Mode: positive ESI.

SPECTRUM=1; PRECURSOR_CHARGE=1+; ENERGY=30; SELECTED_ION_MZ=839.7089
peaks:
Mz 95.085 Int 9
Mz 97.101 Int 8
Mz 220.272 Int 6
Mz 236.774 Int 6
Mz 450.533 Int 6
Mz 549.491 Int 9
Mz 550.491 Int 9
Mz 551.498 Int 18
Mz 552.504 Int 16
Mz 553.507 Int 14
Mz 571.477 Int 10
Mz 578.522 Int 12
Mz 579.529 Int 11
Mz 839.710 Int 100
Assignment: Tentative composition C52H96NaO6+. Another ion of the same compound would help confirm this. The spectrum may be mixed. Observed at 1255 s.

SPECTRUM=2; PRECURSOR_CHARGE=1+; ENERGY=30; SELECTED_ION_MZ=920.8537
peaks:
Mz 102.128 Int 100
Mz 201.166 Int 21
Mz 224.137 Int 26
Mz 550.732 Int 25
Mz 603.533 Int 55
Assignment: Tentative composition C58H112NO6+. What was isolated is the M+2 isotope of that ion. (p = 0.78). Observed at 1255 s.

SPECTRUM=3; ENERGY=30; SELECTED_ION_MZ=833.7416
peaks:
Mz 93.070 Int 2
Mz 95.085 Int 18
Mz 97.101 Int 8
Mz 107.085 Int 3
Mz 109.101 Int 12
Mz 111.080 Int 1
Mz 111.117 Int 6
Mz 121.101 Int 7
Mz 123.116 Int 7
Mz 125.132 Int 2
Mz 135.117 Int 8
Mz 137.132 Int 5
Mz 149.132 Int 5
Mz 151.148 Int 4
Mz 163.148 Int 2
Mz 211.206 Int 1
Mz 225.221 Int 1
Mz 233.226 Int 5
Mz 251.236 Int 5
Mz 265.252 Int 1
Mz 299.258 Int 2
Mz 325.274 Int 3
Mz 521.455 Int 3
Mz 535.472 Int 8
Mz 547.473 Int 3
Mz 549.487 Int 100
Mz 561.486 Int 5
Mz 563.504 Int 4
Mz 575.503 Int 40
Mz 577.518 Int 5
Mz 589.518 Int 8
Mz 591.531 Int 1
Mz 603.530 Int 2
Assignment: Tentative composition C52H98NO6+. Observed at 1256 s.

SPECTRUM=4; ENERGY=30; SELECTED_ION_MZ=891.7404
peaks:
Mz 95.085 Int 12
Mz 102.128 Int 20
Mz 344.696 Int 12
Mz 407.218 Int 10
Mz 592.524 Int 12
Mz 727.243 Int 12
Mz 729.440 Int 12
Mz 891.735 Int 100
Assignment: Ion formula C56H100NaO6+; adduct and structure open. A better scan would help confirm this. The spectrum may be mixed. Observed at 1256 s.

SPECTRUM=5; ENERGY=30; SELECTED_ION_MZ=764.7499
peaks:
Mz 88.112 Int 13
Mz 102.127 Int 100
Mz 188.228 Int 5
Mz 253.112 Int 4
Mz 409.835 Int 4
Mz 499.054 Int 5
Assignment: Tentative composition C49H98NO4+. A better scan would help confirm this. (p = 0.69). Observed at 1256 s.

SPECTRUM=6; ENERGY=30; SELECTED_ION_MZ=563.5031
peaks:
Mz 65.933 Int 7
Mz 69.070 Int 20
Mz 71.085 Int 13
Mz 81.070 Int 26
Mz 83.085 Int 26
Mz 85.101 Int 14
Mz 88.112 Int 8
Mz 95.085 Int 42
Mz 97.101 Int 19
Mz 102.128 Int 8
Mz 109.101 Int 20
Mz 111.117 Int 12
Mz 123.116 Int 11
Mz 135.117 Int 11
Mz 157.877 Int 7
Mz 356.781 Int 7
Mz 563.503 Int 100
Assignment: C36H67O4+; most likely C36H68O5 as [M+H-H2O]+. No structure assigned. (p = 0.87). Observed at 1256 s.
Fragment ions: 69.070 C5H9+; 71.085 C5H11+; 81.070 C6H9+; 83.085 C6H11+; 85.101 C6H13+; 95.085 C7H11+; 97.101 C7H13+; 109.101 C8H13+; 111.117 C8H15+; 123.116 C9H15+; 135.117 C10H15+; 563.503 precursor

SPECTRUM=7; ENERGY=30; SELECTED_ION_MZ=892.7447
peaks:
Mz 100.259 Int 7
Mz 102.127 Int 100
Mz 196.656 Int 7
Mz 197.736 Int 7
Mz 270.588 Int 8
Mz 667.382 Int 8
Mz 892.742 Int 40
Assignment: Tentative composition C56H100NaO6+. What was isolated is the M+1 isotope of that ion. Observed at 1256 s.

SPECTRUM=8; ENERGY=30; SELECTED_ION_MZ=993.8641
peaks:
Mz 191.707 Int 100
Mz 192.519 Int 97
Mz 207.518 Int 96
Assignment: Tentative composition C64H114NO6+. What was isolated is the M+1 isotope of that ion. Observed at 1256 s.

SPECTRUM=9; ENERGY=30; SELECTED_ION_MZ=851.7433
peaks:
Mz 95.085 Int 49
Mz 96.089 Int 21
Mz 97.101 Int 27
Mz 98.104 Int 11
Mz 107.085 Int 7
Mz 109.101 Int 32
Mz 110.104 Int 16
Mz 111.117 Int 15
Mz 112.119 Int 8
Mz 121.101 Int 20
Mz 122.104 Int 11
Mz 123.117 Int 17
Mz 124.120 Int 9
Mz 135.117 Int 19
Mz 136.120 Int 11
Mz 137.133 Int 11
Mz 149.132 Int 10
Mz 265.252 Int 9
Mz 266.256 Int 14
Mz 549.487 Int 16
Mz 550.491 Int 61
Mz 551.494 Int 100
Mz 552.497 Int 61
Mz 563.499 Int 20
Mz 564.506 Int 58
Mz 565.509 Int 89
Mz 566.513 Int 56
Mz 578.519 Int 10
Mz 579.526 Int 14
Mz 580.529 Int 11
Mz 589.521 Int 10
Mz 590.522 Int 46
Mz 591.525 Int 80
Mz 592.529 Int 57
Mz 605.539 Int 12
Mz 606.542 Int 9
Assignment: Low-mass fragments fit 149.132 C11H17+, 135.117 C10H15+, 123.117 C9H15+, 121.101 C9H13+, 111.117 C8H15+, 109.101 C8H13+, 107.085 C8H11+, 97.101 C7H13+, 95.085 C7H11+. Observed at 1256 s.

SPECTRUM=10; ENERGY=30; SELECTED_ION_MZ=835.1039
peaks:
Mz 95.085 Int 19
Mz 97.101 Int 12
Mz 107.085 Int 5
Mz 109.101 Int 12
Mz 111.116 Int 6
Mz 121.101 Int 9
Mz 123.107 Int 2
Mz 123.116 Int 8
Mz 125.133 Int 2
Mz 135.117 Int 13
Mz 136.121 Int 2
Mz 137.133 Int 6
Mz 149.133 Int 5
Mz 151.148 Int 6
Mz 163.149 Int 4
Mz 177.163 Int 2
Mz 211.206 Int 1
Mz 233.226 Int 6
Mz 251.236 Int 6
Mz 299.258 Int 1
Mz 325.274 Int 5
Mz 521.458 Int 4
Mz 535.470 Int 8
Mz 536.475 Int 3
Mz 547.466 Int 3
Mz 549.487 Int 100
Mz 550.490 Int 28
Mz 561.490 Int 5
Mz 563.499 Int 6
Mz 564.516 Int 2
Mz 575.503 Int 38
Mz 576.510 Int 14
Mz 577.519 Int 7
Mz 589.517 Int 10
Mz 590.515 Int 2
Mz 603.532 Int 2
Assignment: Low-mass fragments fit 151.148 C11H19+, 149.133 C11H17+, 135.117 C10H15+, 123.116 C9H15+, 121.101 C9H13+, 111.116 C8H15+, 109.101 C8H13+, 97.101 C7H13+, 95.085 C7H11+. Observed at 1256 s.

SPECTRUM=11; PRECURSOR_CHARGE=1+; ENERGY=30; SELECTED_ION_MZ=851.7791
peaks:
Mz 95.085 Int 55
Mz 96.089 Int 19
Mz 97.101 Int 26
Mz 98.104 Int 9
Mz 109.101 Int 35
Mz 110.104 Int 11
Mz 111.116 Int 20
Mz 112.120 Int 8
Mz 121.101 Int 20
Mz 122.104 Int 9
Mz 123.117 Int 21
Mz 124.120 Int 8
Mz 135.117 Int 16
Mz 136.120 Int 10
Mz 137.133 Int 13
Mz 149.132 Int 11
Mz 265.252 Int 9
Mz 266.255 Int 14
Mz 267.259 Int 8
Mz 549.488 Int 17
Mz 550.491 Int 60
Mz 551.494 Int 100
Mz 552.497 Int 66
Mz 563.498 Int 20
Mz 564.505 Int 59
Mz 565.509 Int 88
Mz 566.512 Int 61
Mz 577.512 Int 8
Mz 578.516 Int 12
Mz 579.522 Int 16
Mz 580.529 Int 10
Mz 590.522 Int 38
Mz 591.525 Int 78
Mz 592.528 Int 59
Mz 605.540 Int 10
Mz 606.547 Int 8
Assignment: Ion formula C52H103N2O6+; adduct and structure open. Another ion of the same compound would help confirm this. (p = 0.96). Observed at 1257 s.
Fragment ions: 95.085 C7H11+; 97.101 C7H13+; 109.101 C8H13+; 111.116 C8H15+; 121.101 C9H13+; 123.117 C9H15+; 135.117 C10H15+; 137.133 C10H17+; 149.132 C11H17+; 265.252 C18H33O+; 549.488 C35H65O4+; 552.497 C34H66NO4+; 563.498 C31H67N2O6+; 566.512 C35H68NO4+; 577.512 C32H69N2O6+; 580.529 C36H70NO4+; 592.528 C37H70NO4+

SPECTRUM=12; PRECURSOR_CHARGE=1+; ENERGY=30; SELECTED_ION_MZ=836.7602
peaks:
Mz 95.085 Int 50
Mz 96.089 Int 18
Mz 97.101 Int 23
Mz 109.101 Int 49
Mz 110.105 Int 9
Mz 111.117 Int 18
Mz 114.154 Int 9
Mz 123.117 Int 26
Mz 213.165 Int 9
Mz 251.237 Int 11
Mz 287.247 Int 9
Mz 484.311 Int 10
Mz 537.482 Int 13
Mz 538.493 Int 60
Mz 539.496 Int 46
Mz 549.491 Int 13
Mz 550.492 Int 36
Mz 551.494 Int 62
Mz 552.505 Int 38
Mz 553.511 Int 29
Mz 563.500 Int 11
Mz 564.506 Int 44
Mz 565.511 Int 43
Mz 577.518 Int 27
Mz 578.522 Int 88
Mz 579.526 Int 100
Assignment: Tentative composition C52H100NO6+. What was isolated is the M+2 isotope of that ion. Observed at 1257 s.

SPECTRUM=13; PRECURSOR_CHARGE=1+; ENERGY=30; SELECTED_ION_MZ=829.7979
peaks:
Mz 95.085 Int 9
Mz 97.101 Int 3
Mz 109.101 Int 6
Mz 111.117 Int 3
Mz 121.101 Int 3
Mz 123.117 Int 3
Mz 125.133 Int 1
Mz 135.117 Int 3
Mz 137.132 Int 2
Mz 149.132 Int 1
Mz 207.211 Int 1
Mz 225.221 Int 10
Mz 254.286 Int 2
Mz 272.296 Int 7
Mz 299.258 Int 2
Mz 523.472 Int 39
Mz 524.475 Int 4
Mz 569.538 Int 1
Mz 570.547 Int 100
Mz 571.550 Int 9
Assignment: Low-mass fragments fit 109.101 C8H13+, 95.085 C7H11+. Observed at 1257 s.

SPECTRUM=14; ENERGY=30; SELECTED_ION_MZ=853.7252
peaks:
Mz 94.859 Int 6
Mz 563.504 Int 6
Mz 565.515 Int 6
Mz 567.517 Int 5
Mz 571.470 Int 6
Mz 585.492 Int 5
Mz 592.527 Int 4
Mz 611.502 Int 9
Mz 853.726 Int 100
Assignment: Tentative composition C53H98NaO6+. A better scan would help confirm this. Observed at 1257 s.

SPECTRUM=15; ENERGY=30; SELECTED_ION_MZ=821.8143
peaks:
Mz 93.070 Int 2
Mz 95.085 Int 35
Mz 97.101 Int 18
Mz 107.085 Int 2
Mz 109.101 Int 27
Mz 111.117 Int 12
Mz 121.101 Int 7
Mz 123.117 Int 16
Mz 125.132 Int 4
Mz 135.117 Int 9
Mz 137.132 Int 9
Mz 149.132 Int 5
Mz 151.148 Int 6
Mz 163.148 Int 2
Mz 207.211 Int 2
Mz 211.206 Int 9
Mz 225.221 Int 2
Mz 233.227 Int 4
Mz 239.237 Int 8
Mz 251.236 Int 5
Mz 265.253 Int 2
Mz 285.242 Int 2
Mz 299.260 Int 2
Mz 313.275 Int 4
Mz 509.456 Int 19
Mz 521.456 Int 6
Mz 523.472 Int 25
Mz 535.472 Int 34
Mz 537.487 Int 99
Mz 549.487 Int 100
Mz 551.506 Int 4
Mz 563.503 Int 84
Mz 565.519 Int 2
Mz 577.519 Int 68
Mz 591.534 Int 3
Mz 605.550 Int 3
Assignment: Low-mass fragments fit 151.148 C11H19+, 149.132 C11H17+, 137.132 C10H17+, 135.117 C10H15+, 123.117 C9H15+, 121.101 C9H13+, 111.117 C8H15+, 109.101 C8H13+, 97.101 C7H13+, 95.085 C7H11+. Observed at 1257 s.

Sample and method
Organism: Caenorhabditis elegans
Instrument: Thermo Orbitrap ID-X Tribrid
Study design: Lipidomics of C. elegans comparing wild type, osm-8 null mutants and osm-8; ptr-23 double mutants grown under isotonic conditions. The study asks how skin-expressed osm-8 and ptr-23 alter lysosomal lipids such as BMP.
This injection: time: day 1 adult; material: whole worms (day 1 adults); genotype: wild type; medium: NGM plates with OP50, 51 mM NaCl; method: positive mode lipidomics, C18
Dataset: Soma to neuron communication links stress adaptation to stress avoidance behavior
